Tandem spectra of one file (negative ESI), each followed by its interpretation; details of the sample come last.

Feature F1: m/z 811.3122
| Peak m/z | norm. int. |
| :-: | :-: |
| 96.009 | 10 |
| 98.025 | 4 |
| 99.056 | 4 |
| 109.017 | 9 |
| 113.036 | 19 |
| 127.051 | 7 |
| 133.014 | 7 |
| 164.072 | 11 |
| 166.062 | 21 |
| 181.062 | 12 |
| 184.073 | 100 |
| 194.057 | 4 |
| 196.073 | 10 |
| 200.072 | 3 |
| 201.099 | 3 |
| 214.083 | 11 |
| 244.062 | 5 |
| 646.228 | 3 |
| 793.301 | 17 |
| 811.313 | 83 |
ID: Mass differences fit H2O to 793.301. Small ions: 127.051 C5H7N2O2-, 113.036 C4H5N2O2-, 96.009 C4H2NO2-. Formula: undetermined. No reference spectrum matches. Collision energy 27.5.

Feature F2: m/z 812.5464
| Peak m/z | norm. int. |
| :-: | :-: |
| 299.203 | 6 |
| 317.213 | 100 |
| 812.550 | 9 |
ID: Likely the lipid PC 36:4;O2 (C44H80NO10P, [M-H]-). Collision energy 27.5.
Peak formulas, by exact mass: 812.550: C44H79NO10P- (precursor); 317.213: C20H29O3-; 299.203: C20H27O2-

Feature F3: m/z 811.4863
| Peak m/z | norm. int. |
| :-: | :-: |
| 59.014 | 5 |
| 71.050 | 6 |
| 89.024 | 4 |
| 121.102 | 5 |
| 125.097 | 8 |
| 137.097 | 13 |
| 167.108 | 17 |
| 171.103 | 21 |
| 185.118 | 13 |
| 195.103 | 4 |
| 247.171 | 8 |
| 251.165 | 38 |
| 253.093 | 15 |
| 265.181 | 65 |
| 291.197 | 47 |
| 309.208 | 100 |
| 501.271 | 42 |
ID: Small ions: 171.103 C9H15O3-, 137.097 C9H13O-, 121.102 C9H13-, 71.050 C4H7O-. Formula: undetermined. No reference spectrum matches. Collision energy 27.5.

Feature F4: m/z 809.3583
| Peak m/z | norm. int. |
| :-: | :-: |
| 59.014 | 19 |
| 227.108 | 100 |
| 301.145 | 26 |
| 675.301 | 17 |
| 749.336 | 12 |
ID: Mass differences fit C2H4O2 to 749.336. Small ions: 59.014 C2H3O2-. Formula: undetermined. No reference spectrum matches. Collision energy 27.5.

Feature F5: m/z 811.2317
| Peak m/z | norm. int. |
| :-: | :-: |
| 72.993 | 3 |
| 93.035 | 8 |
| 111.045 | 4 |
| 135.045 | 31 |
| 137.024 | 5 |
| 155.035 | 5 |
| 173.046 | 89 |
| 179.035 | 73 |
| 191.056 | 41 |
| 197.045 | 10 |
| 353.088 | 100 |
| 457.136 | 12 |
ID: C36H43O21-; most likely C36H44O21 as [M-H]-. No structure assigned. Collision energy 27.5.
Peak formulas, by exact mass: 457.136: C20H25O12-; 353.088: C16H17O9-; 197.045: C9H9O5-; 191.056: C7H11O6-; 179.035: C9H7O4-; 173.046: C7H9O5-; 155.035: C7H7O4-; 137.024: C7H5O3-; 135.045: C8H7O2-; 93.035: C6H5O-

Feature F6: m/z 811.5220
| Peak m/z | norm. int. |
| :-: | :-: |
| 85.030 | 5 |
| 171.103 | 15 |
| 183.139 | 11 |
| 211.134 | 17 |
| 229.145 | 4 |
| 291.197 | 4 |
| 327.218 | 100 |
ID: Small ions: 171.103 C9H15O3-, 85.030 C4H5O2-. Formula: undetermined. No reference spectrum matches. Collision energy 27.5.

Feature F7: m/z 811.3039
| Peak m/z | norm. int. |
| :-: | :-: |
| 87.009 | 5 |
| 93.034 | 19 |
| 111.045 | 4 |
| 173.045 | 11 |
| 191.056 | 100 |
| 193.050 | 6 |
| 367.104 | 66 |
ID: Small ions: 93.034 C6H5O-, 87.009 C3H3O3-. Often a marker: 93.034 (phenolate); isomers are possible. Formula: undetermined. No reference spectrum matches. Collision energy 27.5.

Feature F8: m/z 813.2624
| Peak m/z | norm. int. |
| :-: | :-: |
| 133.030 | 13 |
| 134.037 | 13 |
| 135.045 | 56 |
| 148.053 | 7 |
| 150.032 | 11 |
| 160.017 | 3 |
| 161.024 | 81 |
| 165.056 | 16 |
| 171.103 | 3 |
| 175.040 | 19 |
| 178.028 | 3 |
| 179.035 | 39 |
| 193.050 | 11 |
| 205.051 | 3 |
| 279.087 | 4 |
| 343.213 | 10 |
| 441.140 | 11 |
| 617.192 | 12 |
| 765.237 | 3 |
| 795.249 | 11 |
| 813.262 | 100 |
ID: C40H45O18-; most likely C40H46O18 as [M-H]-. No structure assigned. Collision energy 27.5.
Peak formulas, by exact mass: 813.262: C40H45O18- (precursor); 795.249: C40H43O17- (H2O lost); 441.140: C20H25O11-; 343.213: C18H31O6-; 279.087: C14H15O6-; 205.051: C11H9O4-; 193.050: C10H9O4-; 179.035: C9H7O4-; 175.040: C10H7O3-; 165.056: C9H9O3-; 161.024: C9H5O3-; 150.032: C8H6O3-•; 135.045: C8H7O2-; 134.037: C8H6O2-•; 133.030: C8H5O2-

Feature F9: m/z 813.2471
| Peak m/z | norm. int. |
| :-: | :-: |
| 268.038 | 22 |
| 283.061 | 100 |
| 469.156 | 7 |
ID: [M+CH3COO]- of C34H42O19; a weak lead is COc1ccc(-c2cc(=O)c3c(O)cc(OC4OC(COC5OC(C)C(O)C(O)C5OC5OC(CO)C(O)C(O)C5O)C(O)C(O)C4O)cc3o2)cc1 or something close to it. Collision energy 27.5.
Peak formulas, by exact mass: 469.156: C18H29O14-; 283.061: C16H11O5-; 268.038: C15H8O5-•

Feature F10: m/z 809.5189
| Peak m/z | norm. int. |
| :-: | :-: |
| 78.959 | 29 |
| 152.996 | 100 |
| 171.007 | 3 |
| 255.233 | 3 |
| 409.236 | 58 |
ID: Tentative composition C41H78O13P-. Collision energy 27.5.
Peak formulas, by exact mass: 409.236: C19H38O7P-; 152.996: C3H6O5P-; 78.959: O3P-

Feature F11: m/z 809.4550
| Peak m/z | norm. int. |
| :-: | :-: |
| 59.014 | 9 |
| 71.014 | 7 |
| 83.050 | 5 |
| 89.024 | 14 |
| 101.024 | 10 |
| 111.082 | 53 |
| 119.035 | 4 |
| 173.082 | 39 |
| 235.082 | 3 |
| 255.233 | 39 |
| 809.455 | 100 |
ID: Small ions: 111.082 C7H11O-, 101.024 C4H5O3-, 89.024 C3H5O3-, 83.050 C5H7O-, 71.014 C3H3O2-, 59.014 C2H3O2-. Often a marker: 89.024 (lactate); isomers are possible. Formula: undetermined. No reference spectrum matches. Collision energy 27.5.

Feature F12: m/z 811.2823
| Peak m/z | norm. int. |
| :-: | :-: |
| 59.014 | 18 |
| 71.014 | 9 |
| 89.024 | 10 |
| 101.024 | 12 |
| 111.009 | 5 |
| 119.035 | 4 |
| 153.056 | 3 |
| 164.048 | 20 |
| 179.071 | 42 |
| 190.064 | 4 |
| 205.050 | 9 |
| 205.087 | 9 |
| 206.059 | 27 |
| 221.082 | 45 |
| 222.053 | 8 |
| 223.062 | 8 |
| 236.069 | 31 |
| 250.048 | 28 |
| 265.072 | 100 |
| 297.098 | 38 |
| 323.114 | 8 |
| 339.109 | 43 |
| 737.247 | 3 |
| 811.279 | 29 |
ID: Small ions: 101.024 C4H5O3-, 89.024 C3H5O3-, 71.014 C3H3O2-, 59.014 C2H3O2-. Formula: undetermined. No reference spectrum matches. Collision energy 27.5.

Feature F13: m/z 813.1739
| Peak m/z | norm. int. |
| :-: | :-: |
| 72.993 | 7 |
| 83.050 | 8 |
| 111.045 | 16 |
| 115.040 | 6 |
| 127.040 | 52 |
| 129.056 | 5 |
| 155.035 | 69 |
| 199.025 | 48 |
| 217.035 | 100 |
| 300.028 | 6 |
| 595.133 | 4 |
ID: Small ions: 129.056 C6H9O3-, 127.040 C6H7O3-, 115.040 C5H7O3-, 111.045 C6H7O2-, 83.050 C5H7O-, 72.993 C2HO3-. Formula: undetermined. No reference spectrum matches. Collision energy 27.5.

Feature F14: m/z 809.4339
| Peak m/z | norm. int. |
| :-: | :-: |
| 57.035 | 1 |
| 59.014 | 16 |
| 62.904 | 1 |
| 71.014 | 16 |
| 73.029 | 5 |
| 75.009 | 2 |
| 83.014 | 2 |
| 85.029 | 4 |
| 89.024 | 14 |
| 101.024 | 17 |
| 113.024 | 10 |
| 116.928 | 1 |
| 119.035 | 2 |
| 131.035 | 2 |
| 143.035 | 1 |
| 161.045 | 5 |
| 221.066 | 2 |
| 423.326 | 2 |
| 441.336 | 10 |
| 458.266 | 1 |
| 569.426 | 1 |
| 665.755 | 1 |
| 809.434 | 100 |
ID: [M-H]- of C42H66O15; a weak lead is CC1(C)CCC2(C(=O)O)CCC3(C)C(=CCC4C5(C)CCC(OC6OC(CO)C(O)C(O)C6OC6OC(C(=O)OO)C(O)C(O)C6O)C(C)(C)C5CCC43C)C2C1 or something close to it. Collision energy 27.5.
Peak formulas, by exact mass: 809.434: C42H65O15- (precursor); 441.336: C29H45O3-; 423.326: C29H43O2-; 221.066: C8H13O7-; 161.045: C6H9O5-; 143.035: C6H7O4-; 131.035: C5H7O4-; 119.035: C4H7O4-; 113.024: C5H5O3-; 101.024: C4H5O3-; 89.024: C3H5O3-; 85.029: C4H5O2-; 83.014: C4H3O2-; 75.009: C2H3O3-; 73.029: C3H5O2-; 71.014: C3H3O2-; 59.014: C2H3O2-; 57.035: C3H5O-

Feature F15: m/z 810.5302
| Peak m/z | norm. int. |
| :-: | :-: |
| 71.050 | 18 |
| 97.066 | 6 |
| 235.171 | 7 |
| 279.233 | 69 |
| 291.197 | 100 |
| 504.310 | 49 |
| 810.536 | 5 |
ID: Tentative composition C44H77NO10P-. Collision energy 27.5.
Peak formulas, by exact mass: 810.536: C44H77NO10P- (precursor); 504.310: C25H47NO7P-; 291.197: C18H27O3-; 279.233: C18H31O2-; 235.171: C15H23O2-; 97.066: C6H9O-; 71.050: C4H7O-

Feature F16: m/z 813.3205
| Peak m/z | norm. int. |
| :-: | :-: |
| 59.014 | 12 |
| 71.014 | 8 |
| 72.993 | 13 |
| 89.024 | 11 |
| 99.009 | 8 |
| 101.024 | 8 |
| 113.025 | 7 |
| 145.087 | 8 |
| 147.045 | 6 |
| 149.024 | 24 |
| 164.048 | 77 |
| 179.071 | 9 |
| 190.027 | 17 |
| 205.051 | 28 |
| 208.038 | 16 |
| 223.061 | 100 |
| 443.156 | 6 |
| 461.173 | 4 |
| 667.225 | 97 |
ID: Tentative composition C38H53O19-. Collision energy 27.5.
Peak formulas, by exact mass: 667.225: C31H39O16- (C7H14O3 lost); 443.156: C20H27O11-; 223.061: C11H11O5-; 208.038: C10H8O5-•; 205.051: C11H9O4-; 190.027: C10H6O4-•; 179.071: C10H11O3-; 164.048: C9H8O3-•; 149.024: C8H5O3-; 147.045: C9H7O2-; 145.087: C7H13O3-; 113.025: C5H5O3-; 101.024: C4H5O3-; 99.009: C4H3O3-; 89.024: C3H5O3-; 72.993: C2HO3-; 71.014: C3H3O2-; 59.014: C2H3O2-

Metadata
Species named by the depositors: Coptis chinensis
Mass spectrometer: Q Exactive
Study: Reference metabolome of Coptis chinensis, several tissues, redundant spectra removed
